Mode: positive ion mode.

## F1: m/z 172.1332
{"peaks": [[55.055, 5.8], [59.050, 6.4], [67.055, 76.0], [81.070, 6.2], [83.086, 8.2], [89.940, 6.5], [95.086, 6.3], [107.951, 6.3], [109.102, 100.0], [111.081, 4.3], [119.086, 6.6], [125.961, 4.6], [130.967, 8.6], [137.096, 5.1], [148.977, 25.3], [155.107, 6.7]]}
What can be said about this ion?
C9H18NO2+; most likely C9H14O2 as [M+NH4]+. No structure assigned. RT = 207 s.
Annotated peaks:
m/z 55.055 C4H7+
m/z 59.050 C3H7O+
m/z 67.055 C5H7+
m/z 81.070 C6H9+
m/z 83.086 C6H11+
m/z 95.086 C7H11+
m/z 109.102 C8H13+
m/z 111.081 C7H11O+
m/z 119.086 C9H11+
m/z 137.096 C9H13O+
m/z 155.107 C9H15O2+

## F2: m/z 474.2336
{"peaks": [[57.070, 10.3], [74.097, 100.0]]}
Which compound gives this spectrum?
Ion formula probably C22H36NO10+. RT = 196 s.
Annotated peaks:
m/z 57.070 C4H9+
m/z 74.097 C4H12N+

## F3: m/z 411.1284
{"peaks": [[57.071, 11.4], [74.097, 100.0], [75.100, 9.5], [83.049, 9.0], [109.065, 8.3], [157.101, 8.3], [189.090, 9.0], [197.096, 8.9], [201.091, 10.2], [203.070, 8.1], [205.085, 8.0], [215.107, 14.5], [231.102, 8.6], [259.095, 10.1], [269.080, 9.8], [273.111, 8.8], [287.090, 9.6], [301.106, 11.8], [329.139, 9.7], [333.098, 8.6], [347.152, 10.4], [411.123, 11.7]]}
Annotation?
Ion formula probably C19H23O10+. This scan alone may not settle the call. Much of the strong signal is not assigned to this ion. RT = 211 s

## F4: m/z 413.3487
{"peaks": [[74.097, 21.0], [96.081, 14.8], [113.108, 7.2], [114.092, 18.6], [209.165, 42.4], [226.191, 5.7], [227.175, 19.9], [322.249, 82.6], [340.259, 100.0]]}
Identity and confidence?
Small ions: 114.092 C6H12NO+, 113.108 C6H13N2+, 96.081 C6H10N+, 74.097 C4H12N+. Ranked ion formulas (unconfirmed): C22H45N4O3+ 0.32. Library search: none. RT = 184 s

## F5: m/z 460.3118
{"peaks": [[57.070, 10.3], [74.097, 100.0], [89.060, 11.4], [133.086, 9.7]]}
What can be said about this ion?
Small ions: 89.060 C4H9O2+, 74.097 C4H12N+, 57.070 C4H9+. Formula: undetermined. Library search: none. RT = 187 s

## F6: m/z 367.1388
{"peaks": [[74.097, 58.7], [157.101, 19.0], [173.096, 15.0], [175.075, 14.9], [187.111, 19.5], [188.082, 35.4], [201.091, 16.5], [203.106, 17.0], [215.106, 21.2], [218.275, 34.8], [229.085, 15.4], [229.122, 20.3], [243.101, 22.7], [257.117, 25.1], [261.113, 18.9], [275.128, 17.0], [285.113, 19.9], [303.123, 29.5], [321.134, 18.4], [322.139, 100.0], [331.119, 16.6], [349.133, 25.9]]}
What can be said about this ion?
C18H23O8+; most likely C18H22O8 as [M+H]+. No structure assigned. RT = 213 s

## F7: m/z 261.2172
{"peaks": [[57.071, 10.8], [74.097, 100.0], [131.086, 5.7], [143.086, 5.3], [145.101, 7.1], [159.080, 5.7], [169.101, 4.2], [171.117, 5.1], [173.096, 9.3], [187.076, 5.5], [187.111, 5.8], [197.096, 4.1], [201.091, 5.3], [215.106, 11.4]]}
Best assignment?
Small ions: 74.097 C4H12N+. Ranked ion formulas (unconfirmed): C13H29N2O3+ 0.16. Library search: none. RT = 202 s

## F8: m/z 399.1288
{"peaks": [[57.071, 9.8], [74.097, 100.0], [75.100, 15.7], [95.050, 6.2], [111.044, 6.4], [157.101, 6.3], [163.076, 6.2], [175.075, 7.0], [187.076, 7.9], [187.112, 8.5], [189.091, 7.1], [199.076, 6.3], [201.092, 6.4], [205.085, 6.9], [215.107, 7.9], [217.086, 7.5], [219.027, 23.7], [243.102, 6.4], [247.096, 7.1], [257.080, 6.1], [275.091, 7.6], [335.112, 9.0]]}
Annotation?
Ion formula probably C18H23O10+. This scan alone may not settle the call. Much of the strong signal is not assigned to this ion. RT = 187 s

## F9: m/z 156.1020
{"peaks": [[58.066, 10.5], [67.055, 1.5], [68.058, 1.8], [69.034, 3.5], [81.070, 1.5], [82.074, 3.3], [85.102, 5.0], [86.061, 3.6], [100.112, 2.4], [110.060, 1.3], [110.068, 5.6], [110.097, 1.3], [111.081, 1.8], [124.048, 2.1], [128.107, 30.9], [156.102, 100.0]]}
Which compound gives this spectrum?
C8H14NO2+; most likely C8H13NO2 as [M+H]+. No structure assigned. RT = 202 s.
Candidates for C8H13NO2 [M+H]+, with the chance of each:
3,3,4,4-tetramethylpyrrolidine-2,5-dione, CC1(C)C(=O)NC(=O)C1(C)C (12%)
3-methyl-4-propan-2-ylpyrrolidine-2,5-dione, CC(C)C1C(=O)NC(=O)C1C (3%)
none of these (85%)
Annotated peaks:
m/z 58.066 C3H8N+
m/z 67.055 C5H7+
m/z 69.034 C4H5O+
m/z 81.070 C6H9+
m/z 85.102 C6H13+
m/z 86.061 C4H8NO+
m/z 100.112 C6H14N+
m/z 110.060 C6H8NO+
m/z 110.097 C7H12N+
m/z 111.081 C7H11O+
m/z 128.107 C7H14NO+
m/z 156.102 precursor

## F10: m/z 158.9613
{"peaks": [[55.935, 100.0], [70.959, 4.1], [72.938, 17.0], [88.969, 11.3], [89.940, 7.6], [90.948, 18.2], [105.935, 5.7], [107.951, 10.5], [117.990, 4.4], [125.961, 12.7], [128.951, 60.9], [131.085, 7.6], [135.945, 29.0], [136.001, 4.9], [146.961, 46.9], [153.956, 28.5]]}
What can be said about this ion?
Reads as inorganic or metal-containing ion. RT = 192 s

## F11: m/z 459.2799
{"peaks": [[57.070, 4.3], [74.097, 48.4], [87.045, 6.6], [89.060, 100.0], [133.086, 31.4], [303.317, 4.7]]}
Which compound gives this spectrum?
[M+H]+ of C20H42O11, probably decaethylene glycol, OCCOCCOCCOCCOCCOCCOCCOCCOCCOCCO. RT = 201 s.
Candidates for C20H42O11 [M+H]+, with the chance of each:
decaethylene glycol, OCCOCCOCCOCCOCCOCCOCCOCCOCCOCCO (86%)
none of these (14%)
Annotated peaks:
m/z 57.070 C4H9+
m/z 87.045 C4H7O2+
m/z 89.060 C4H9O2+ (piece *CCOCCO)
m/z 133.086 C6H13O3+ (piece *CCOCCOCCO)

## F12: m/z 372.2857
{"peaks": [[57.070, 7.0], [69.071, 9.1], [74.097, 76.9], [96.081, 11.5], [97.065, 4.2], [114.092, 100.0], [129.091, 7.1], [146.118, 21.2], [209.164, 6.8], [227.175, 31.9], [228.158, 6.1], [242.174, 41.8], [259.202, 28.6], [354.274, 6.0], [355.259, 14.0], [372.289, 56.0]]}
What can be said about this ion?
Losses from the precursor: NH3 to 355.259. Small ions: 146.118 C7H16NO2+, 129.091 C7H13O2+, 114.092 C6H12NO+, 96.081 C6H10N+, 74.097 C4H12N+, 69.071 C5H9+, 57.070 C4H9+. Formula: undetermined. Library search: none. RT = 185 s

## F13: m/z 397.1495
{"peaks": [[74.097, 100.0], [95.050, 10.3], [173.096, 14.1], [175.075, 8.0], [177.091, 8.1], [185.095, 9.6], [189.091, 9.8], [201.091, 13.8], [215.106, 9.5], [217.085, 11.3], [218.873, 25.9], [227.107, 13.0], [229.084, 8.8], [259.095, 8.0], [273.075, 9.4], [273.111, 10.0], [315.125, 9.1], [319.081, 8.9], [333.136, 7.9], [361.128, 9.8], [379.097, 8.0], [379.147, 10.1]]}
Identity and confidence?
Composition C19H25O9+; not identified further. This scan alone may not settle the call. Much of the strong signal is not assigned to this ion. RT = 191 s

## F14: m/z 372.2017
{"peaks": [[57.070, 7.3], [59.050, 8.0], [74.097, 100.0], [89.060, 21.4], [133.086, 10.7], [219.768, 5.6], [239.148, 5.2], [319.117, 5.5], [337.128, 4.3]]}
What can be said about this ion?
Ion formula probably C18H30NO7+. RT = 206 s.
Annotated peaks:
m/z 57.070 C4H9+
m/z 59.050 C3H7O+
m/z 89.060 C4H9O2+
m/z 133.086 C6H13O3+

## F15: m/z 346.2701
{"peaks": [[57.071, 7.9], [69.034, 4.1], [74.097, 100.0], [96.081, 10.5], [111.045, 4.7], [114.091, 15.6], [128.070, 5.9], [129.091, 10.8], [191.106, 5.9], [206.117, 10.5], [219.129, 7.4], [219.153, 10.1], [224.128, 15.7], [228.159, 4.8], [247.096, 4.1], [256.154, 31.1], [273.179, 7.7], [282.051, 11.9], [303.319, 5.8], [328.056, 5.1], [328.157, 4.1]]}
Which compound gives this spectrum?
Ion formula probably C17H36N3O4+. This scan alone may not settle the call. RT = 208 s.
Annotated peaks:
m/z 57.071 C4H9+
m/z 69.034 C4H5O+
m/z 74.097 C4H12N+
m/z 96.081 C6H10N+
m/z 111.045 C6H7O2+
m/z 114.091 C6H12NO+
m/z 128.070 C6H10NO2+
m/z 129.091 C7H13O2+

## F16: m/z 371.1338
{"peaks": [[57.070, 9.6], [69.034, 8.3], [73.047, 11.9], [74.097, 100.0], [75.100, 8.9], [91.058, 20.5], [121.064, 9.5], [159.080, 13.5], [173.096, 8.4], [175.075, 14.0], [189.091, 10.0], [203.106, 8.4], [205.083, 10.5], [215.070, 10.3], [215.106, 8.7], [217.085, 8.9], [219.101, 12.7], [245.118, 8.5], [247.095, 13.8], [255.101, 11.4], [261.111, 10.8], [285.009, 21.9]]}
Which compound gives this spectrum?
Composition C17H23O9+; not identified further. This scan alone may not settle the call. Much of the strong signal is not assigned to this ion. RT = 207 s

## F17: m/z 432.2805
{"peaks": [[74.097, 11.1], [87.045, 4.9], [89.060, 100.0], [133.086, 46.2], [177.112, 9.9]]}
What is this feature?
[M+NH4]+ of C18H38O10, probably Nonaethylene glycol, OCCOCCOCCOCCOCCOCCOCCOCCOCCO. Likely class: Organooxygen compounds. RT = 187 s.
Candidates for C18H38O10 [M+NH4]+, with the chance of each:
Nonaethylene glycol, OCCOCCOCCOCCOCCOCCOCCOCCOCCO (87%)
none of these (13%)
Annotated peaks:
m/z 87.045 C4H7O2+
m/z 89.060 C4H9O2+ (piece *CCOCCO)
m/z 133.086 C6H13O3+ (piece *CCOCCOCCO)
m/z 177.112 C8H17O4+ (piece *CCOCCOCCOCCO)

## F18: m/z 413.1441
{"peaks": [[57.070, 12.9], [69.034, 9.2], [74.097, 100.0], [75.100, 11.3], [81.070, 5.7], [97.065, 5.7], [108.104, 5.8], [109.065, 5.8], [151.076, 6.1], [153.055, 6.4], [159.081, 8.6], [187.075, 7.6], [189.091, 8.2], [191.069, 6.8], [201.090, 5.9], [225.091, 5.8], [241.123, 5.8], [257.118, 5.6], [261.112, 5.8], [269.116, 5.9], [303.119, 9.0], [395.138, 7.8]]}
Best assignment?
Composition C19H25O10+; not identified further. This scan alone may not settle the call. Much of the strong signal is not assigned to this ion. RT = 214 s

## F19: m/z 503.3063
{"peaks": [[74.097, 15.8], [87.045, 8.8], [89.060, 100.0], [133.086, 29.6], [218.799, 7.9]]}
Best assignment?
[M+H]+ of C22H46O12, probably undecaethylene glycol, OCCOCCOCCOCCOCCOCCOCCOCCOCCOCCOCCO. Likely class: Organooxygen compounds. RT = 213 s.
Candidates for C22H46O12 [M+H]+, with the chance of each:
undecaethylene glycol, OCCOCCOCCOCCOCCOCCOCCOCCOCCOCCOCCO (85%)
none of these (15%)
Annotated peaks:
m/z 87.045 C4H7O2+
m/z 89.060 C4H9O2+ (piece *CCOCCO)
m/z 133.086 C6H13O3+ (piece *CCOCCOCCO)

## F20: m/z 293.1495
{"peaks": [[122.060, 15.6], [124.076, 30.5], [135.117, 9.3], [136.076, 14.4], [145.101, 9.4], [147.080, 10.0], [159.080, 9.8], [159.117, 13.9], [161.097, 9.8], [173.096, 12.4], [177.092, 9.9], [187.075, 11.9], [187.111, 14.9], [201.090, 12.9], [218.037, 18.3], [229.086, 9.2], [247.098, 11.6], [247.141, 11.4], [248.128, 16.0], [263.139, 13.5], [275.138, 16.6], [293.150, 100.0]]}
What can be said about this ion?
Ion formula probably C15H21N2O4+. RT = 194 s.
Annotated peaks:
m/z 122.060 C7H8NO+
m/z 124.076 C7H10NO+
m/z 135.117 C10H15+
m/z 136.076 C8H10NO+
m/z 145.101 C11H13+
m/z 147.080 C10H11O+
m/z 159.080 C11H11O+
m/z 159.117 C12H15+
m/z 161.097 C11H13O+
m/z 173.096 C12H13O+
m/z 177.092 C11H13O2+
m/z 187.075 C12H11O2+
m/z 187.111 C13H15O+
m/z 229.086 C14H13O3+
m/z 248.128 C14H18NO3+
m/z 293.150 precursor

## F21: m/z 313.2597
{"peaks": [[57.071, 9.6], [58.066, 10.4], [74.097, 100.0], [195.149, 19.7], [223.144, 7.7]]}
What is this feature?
Small ions: 74.097 C4H12N+. Ranked ion formulas (unconfirmed): C16H33N4O2+ 0.48. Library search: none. RT = 181 s

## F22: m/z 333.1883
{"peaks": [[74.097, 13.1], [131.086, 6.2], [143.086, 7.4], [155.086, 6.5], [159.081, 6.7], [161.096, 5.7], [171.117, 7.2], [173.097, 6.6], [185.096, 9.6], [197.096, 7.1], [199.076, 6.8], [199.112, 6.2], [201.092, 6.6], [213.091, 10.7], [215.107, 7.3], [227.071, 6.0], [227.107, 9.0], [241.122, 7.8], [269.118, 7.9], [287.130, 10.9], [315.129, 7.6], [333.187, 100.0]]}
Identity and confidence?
Probably not a sample metabolite as such: calcium adduct ion, CaC14H33N2O2S+. RT = 193 s

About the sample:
Source given for the study: environmental samples
Acquired on: Q Exactive
Preparation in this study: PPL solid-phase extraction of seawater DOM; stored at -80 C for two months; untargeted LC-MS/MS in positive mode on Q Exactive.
Method: LC-MS/MS positive mode, Q Exactive
Setting: CTD cast seawater
Material: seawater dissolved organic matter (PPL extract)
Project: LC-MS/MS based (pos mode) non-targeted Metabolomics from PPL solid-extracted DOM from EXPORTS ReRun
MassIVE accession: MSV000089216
